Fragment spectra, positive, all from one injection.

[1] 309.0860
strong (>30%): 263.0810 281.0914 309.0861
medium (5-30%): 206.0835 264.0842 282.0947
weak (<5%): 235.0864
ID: [M+H]+ of C17H12N2O4, probably Flazin, O=C(O)c1cc2c([nH]c3ccccc32)c(-c2ccc(CO)o2)n1. Estimated probability 0.75. Retention 3.2 min.
Possible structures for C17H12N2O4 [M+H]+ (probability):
Flazin, O=C(O)c1cc2c([nH]c3ccccc32)c(-c2ccc(CO)o2)n1 75%
other 25%
Annotated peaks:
263.0810 C16H11N2O2+ (CH2O2 lost)
281.0914 C16H13N2O3+ (CO lost)
309.0861 precursor

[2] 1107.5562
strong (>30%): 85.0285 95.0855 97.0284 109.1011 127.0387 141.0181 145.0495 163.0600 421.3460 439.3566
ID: Tentatively CC1(C)CC2C3=CCC4C5(C)CCC(OC6OC(C(=O)O)C(O)C(O)C6OC6OC(CO)C(O)C(O)C6OC6OC(CO)C(O)C(O)C6O)C(C)(CO)C5CCC4(C)C3(C)CCC2(C)C(OC2OCC(O)C(O)C2O)C1O or a related isomer (C53H86O24, [M+H]+). Class: Prenol lipids. Estimated probability 0.53. Retention 3.1 min.
Possible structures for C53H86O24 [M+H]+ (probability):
Soyasaponin A2, CC1(C)CC2C3=CCC4C5(C)CCC(OC6OC(C(=O)O)C(O)C(O)C6OC6OC(CO)C(O)C(O)C6O)C(C)(CO)C5CCC4(C)C3(C)CCC2(C)C(OC2OCC(O)C(OC3OC(CO)C(O)C(O)C3O)C2O)C1O 30%
CC1(C)CC2C3=CCC4C5(C)CCC(OC6OC(C(=O)O)C(O)C(O)C6OC6OC(CO)C(O)C(O)C6O)C(C)(CO)C5CCC4(C)C3(C)CCC2(C)C(OC2OCC(O)C(O)C2OC2OC(CO)C(O)C(O)C2O)C1O 12%
CC1(C)CC2C3=CCC4C5(C)CCC(OC6OC(C(=O)O)C(O)C(O)C6OC6OC(CO)C(O)C(O)C6OC6OC(CO)C(O)C(O)C6O)C(C)(CO)C5CCC4(C)C3(C)CCC2(C)C(OC2OCC(O)C(O)C2O)C1O 6%
CC1(C)CC(O)C2(CO)C(O)CC3(C)C(=CCC4C5(C)CCC(OC6OC(C(=O)O)C(O)C(OC7OCC(O)C(O)C7OC7OC(CO)C(O)C(O)C7O)C6OC6OC(CO)C(O)C(O)C6O)C(C)(C)C5CCC43C)C2C1 6%
other 46%
Annotated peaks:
85.0285 C4H5O2+
95.0855 C7H11+
97.0284 C5H5O2+
109.1011 C8H13+
127.0387 C6H7O3+
141.0181 C6H5O4+
145.0495 C6H9O4+
163.0600 C6H11O5+
421.3460 C30H45O+
439.3566 C30H47O2+

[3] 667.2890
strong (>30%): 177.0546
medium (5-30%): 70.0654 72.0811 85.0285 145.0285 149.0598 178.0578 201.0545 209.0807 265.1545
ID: Ion formula probably C35H43N2O11+. A better scan would help confirm this. Estimated probability 0.70. Retention 3.1 min.
Annotated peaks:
70.0654 C4H8N+
72.0811 C4H10N+
85.0285 C4H5O2+
145.0285 C9H5O2+
149.0598 C9H9O2+
177.0546 C10H9O3+
201.0545 C12H9O3+
209.0807 C11H13O4+
265.1545 C14H21N2O3+

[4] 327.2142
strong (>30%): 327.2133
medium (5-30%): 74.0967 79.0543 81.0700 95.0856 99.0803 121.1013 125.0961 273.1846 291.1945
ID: Mass differences fit 2 H2O to 291.1945. By mass alone: 125.0961 C8H13O+, 121.1013 C9H13+, 95.0856 C7H11+, 81.0700 C6H9+, 79.0543 C6H7+, 74.0967 C4H12N+. Retention 3.1 min.

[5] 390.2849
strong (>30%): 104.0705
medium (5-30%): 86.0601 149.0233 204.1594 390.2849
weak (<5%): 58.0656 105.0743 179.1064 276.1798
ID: Ion formula probably C20H40NO6+. A better scan would help confirm this. Estimated probability 0.72. Retention 3.2 min.
Annotated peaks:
149.0233 C8H5O3+
204.1594 C10H22NO3+
276.1798 C13H26NO5+
390.2849 precursor

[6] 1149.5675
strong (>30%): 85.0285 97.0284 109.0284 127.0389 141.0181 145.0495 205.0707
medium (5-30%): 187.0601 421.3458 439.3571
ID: Tentatively CC(=O)OC1CC(C)(C)CC2C3=CCC4C5(C)CCC(OC6OC(C(=O)O)C(O)C(OC7OCC(O)C(O)C7OC7OC(CO)C(O)C(O)C7O)C6OC6OC(CO)C(O)C(O)C6O)C(C)(C)C5CCC4(C)C3(C)CC(O)C12CO or a related isomer (C55H88O25, [M+H]+). Estimated probability 0.51. Retention 3.2 min.
Annotated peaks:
85.0285 C4H5O2+
97.0284 C5H5O2+
109.0284 C6H5O2+
127.0389 C6H7O3+
141.0181 C6H5O4+
145.0495 C6H9O4+
187.0601 C8H11O5+
205.0707 C8H13O6+
421.3458 C30H45O+
439.3571 C30H47O2+

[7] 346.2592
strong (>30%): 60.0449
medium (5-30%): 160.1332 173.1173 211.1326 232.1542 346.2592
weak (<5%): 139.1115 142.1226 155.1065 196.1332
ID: Ion formula probably C18H36NO5+. A better scan would help confirm this. Estimated probability 0.69. Retention 3.2 min.
Annotated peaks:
60.0449 C2H6NO+
142.1226 C8H16NO+
155.1065 C9H15O2+
160.1332 C8H18NO2+
173.1173 C9H17O3+
232.1542 C11H22NO4+
346.2592 precursor

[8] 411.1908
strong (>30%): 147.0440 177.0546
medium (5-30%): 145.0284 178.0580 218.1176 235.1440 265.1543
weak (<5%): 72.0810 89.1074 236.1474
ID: [M+H]+ of C23H26N2O5, probably COc1cc(C=CC(=O)NCCCCNC(=O)C=Cc2ccc(O)cc2)ccc1O. Class: Cinnamic acids and derivatives. Estimated probability 0.72. Retention 3.1 min.
Possible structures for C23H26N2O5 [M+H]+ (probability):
COc1cc(C=CC(=O)NCCCCNC(=O)C=Cc2ccc(O)cc2)ccc1O 72%
Coumaroyl feruloylputrescine, COc1cc(C=CC(=O)N(CCCCN)C(=O)C=Cc2ccc(O)cc2)ccc1O 4%
other 24%
Annotated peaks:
89.1074 C4H13N2+
145.0284 C9H5O2+
147.0440 C9H7O2+ coumaroyl acylium
177.0546 C10H9O3+ feruloyl acylium
218.1176 C13H16NO2+
235.1440 C13H19N2O2+
265.1543 C14H21N2O3+

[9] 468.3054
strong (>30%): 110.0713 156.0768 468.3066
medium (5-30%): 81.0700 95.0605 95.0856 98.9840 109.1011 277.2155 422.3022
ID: Ion formula probably C24H42N3O6+. Estimated probability 0.80. Retention 3.2 min.
Possible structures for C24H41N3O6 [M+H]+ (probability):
CCCCCCCCC1OOC(CCCCCCCC(=O)NC(Cc2cnc[nH]2)C(=O)O)O1 (in silico) 11%
other 89%
Annotated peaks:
81.0700 C6H9+
95.0605 C5H7N2+
95.0856 C7H11+
109.1011 C8H13+
110.0713 C5H8N3+
156.0768 C6H10N3O2+
277.2155 C18H29O2+
422.3022 C23H40N3O4+ (CH2O2 lost)
468.3066 precursor

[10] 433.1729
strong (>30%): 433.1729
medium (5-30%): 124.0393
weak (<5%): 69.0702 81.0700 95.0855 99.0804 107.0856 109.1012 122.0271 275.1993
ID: Tentatively COc1cc(C=CC(=O)NCCCCNC(=O)C=Cc2ccc(O)cc2)ccc1O (C23H26N2O5, [M+Na]+). Class: Cinnamic acids and derivatives. Another ion of the same compound would help confirm this. Estimated probability 0.66. Retention 3.2 min.
Annotated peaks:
69.0702 C5H9+
81.0700 C6H9+
95.0855 C7H11+
99.0804 C6H11O+
107.0856 C8H11+
109.1012 C8H13+
124.0393 C6H6NO2+
433.1729 precursor

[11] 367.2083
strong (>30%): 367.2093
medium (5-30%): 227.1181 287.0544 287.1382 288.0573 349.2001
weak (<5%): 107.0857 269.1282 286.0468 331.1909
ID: Ion formula probably C18H32NaO6+. A better scan would help confirm this. Retention 3.1 min.

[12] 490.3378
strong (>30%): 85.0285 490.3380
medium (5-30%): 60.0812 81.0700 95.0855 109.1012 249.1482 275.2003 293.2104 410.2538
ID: Tentatively the lipid CAR 18:1;O4 (C25H47NO8, [M+H]+). Estimated probability 0.86. Retention 3.2 min.
Annotated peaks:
60.0812 C3H10N+
81.0700 C6H9+
85.0285 C4H5O2+
95.0855 C7H11+
109.1012 C8H13+
249.1482 C15H21O3+
410.2538 C22H36NO6+ (C3H12O2 lost)
490.3380 precursor

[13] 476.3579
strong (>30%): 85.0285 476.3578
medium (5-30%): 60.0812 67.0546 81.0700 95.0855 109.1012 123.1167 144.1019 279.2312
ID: Tentatively the lipid CAR 18:0;O3 (C25H49NO7, [M+H]+). Estimated probability 0.81. Retention 3.2 min.
Annotated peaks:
60.0812 C3H10N+
67.0546 C5H7+
81.0700 C6H9+
85.0285 C4H5O2+
95.0855 C7H11+
109.1012 C8H13+
123.1167 C9H15+
144.1019 C7H14NO2+
476.3578 precursor

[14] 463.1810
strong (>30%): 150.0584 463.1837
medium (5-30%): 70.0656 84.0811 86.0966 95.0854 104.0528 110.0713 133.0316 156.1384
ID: Ion formula probably C24H28N2NaO6+. A better scan would help confirm this. Estimated probability 0.69. Retention 3.1 min.
Annotated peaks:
70.0656 C4H8N+
84.0811 C5H10N+
86.0966 C5H12N+
95.0854 C7H11+
156.1384 C9H18NO+
463.1837 precursor

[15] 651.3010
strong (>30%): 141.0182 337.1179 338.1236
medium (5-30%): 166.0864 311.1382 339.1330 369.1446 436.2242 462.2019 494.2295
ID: Unassigned. Retention 3.2 min.

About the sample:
Sample origin: Mus musculus
Mass spectrometer: Q Exactive
Preparation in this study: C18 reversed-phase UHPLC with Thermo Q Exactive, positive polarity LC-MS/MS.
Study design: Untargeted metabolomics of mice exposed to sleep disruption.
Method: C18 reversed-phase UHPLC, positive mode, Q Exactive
Strain: C57BL/6N
Treatment: sleep disruption (group not specified)
Title: ONR MouseStudy
MassIVE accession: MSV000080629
